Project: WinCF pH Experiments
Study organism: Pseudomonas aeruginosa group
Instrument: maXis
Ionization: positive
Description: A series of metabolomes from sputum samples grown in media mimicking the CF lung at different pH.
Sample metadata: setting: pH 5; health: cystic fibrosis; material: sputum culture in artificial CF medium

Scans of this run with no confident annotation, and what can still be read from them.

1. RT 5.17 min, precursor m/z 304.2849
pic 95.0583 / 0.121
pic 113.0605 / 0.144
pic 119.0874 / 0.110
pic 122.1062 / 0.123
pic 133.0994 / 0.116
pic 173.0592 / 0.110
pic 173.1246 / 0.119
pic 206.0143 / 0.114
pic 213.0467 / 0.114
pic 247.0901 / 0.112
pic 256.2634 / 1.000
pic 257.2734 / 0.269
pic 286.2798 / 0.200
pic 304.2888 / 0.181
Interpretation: C17H38NO3+; most likely C17H37NO3 as [M+H]+. No structure assigned.

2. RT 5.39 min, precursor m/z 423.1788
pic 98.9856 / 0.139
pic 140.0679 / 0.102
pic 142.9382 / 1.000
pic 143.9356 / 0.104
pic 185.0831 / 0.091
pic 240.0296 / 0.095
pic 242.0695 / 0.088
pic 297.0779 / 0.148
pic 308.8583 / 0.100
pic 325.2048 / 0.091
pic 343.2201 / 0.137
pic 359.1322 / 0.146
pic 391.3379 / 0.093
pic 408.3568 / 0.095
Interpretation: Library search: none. Formula: undetermined. Precursor loses SO3 to 343.2201.

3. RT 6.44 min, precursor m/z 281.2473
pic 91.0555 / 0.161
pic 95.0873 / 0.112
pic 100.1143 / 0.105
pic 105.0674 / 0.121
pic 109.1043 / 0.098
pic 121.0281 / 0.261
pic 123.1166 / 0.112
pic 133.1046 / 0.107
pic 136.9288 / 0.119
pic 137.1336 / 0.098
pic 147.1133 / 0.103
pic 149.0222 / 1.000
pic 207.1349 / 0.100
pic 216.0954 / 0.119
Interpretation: C18H33O2+; most likely C18H32O2 as [M+H]+. No structure assigned. Some main peaks are unassigned, so the spectrum may be mixed.

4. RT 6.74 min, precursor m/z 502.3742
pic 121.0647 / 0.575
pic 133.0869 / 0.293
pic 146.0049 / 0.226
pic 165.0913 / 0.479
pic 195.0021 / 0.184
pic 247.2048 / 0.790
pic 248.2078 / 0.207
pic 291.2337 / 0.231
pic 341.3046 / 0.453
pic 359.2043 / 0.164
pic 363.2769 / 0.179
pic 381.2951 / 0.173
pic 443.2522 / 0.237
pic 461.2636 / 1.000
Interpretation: Ion formula probably C27H52NO7+. Some main peaks are unassigned, so the spectrum may be mixed.

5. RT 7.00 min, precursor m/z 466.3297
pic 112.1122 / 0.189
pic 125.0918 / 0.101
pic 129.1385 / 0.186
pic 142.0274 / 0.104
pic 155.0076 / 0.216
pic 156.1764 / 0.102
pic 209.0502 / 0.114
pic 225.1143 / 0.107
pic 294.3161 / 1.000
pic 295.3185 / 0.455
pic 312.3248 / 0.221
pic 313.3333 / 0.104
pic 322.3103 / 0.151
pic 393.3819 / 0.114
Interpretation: Tentatively the lipid LPE O-18:1 (C23H48NO6P, [M+H]+).
Fragment ions: 322.3103 C21H40NO+; 312.3248 C20H42NO+; 294.3161 C20H40N+; 112.1122 C7H14N+

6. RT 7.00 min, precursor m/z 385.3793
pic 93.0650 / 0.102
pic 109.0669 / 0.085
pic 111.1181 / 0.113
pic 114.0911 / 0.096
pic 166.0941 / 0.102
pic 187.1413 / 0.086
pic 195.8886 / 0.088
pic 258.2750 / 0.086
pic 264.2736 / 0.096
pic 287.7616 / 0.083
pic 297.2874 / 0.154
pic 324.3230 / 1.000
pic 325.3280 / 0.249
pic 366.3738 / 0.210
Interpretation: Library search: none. Formula: undetermined.

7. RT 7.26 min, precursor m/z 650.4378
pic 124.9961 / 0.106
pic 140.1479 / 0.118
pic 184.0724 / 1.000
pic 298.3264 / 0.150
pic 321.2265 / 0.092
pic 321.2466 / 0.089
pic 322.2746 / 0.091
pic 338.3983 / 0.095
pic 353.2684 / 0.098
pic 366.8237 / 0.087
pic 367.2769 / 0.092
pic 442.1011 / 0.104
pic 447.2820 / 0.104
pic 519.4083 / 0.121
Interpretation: Probably PC 25:1;O, C33H64NO9P, as [M+H]+.
Fragment ions: 353.2684 C21H37O4+; 322.2746 C20H36NO2+; 321.2265 C16H33O6+; 184.0724 C5H15NO4P+

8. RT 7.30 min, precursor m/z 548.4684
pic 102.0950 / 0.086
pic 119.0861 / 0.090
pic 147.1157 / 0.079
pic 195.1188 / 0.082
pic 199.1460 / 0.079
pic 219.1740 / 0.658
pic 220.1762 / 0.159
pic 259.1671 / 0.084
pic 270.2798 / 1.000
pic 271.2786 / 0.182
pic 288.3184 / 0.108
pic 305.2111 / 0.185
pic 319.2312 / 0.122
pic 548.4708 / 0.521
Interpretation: Ion formula probably C34H62NO4+.
Fragment ions: 305.2111 C19H29O3+; 270.2798 C17H36NO+; 219.1740 C15H23O+; 147.1157 C11H15+; 119.0861 C9H11+

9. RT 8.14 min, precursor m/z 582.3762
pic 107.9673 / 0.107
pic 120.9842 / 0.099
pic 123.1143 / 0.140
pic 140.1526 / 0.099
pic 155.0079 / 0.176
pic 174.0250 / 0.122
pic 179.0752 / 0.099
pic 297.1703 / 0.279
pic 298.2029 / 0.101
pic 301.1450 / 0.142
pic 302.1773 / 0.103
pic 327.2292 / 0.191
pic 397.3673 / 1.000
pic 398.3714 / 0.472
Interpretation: Tentatively the lipid PS O-22:0 (C28H56NO9P, [M+H]+).
Fragment ions: 397.3673 C25H49O3+; 327.2292 C15H36O5P+; 298.2029 C16H28NO4+; 297.1703 C16H25O5+

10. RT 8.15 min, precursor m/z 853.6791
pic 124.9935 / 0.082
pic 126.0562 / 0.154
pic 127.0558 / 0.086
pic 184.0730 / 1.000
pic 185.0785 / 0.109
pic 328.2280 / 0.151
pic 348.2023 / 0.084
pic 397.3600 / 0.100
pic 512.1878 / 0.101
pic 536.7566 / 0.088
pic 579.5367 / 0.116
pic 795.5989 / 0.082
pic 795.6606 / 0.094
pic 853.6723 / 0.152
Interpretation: Ion formula probably C49H94N2O7P+.
Fragment ions: 853.6723 precursor; 795.6606 C48H92O6P+ (CH2N2O lost); 795.5989 C45H84N2O7P+ (C4H10 lost); 328.2280 C21H30NO2+; 184.0730 C5H15NO4P+

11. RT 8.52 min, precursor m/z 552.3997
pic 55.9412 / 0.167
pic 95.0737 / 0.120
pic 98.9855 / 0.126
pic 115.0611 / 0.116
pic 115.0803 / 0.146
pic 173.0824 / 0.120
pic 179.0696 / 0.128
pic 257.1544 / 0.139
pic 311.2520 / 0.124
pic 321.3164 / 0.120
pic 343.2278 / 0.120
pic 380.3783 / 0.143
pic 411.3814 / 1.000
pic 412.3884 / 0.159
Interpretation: Ion formula probably C28H59NO7P+. This scan alone may not settle the call.
Fragment ions: 411.3814 C26H51O3+; 321.3164 C22H41O+; 257.1544 C17H21O2+; 179.0696 C10H11O3+; 173.0824 C11H11NO+•

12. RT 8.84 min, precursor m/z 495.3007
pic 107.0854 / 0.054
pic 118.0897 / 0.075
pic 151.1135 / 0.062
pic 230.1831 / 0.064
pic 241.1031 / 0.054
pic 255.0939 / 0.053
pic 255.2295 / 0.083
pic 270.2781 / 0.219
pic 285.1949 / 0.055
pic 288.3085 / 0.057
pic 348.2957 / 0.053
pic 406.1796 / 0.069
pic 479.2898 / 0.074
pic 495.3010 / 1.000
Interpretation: The ion is C29H45NaO3P+. This ion alone may not settle the call.

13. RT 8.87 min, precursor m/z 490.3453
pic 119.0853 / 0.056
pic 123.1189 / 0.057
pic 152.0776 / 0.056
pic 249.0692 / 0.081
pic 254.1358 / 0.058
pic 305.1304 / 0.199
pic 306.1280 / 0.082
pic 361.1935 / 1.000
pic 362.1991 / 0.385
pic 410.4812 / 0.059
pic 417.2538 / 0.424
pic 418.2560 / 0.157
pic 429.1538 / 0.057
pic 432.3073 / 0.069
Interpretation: Ion formula probably C31H44N3O2+. This scan alone may not settle the call.

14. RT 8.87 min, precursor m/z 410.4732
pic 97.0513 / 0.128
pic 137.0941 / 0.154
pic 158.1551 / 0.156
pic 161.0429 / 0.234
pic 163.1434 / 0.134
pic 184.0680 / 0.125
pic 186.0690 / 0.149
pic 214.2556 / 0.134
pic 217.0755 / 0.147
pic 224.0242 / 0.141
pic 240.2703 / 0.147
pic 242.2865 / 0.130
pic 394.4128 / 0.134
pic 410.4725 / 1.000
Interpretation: Ion formula probably C28H60N+. This scan alone may not settle the call. Some main peaks are unassigned, so the spectrum may be mixed.

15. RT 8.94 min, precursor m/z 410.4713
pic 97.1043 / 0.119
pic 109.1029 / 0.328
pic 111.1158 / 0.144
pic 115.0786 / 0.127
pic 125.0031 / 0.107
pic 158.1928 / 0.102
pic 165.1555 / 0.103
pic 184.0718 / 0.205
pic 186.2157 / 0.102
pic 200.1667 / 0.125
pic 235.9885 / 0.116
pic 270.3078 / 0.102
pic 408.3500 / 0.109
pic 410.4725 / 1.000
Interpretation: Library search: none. Formula: undetermined. Low-mass fragments fit 111.1158 C8H15+.
